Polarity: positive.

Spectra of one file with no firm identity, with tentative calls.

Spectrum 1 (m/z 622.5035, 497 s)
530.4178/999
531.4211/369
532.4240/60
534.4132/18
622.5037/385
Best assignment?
Ion formula probably C37H68NO6+. This ion alone may not settle the call. Much of the strong signal is not assigned to this ion.

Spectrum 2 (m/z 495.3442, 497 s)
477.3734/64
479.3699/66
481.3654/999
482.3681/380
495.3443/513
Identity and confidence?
The ion is C30H48NaO4+. This ion alone may not settle the call. Much of the strong signal is not assigned to this ion.

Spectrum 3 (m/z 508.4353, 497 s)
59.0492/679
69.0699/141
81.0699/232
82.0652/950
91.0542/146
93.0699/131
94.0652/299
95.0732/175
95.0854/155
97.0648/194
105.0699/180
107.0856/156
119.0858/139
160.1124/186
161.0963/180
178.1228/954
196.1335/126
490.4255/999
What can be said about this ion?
Ion formula probably C31H58NO4+. This spectrum alone may not be enough to confirm it. (p = 0.57).
Fragment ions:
59.0492 C3H7O+
69.0699 C5H9+
81.0699 C6H9+
91.0542 C7H7+
93.0699 C7H9+
95.0854 C7H11+
97.0648 C6H9O+
105.0699 C8H9+
107.0856 C8H11+
119.0858 C9H11+
160.1124 C11H14N+
161.0963 C11H13O+
178.1228 C11H16NO+
196.1335 C11H18NO2+
490.4255 C31H56NO3+
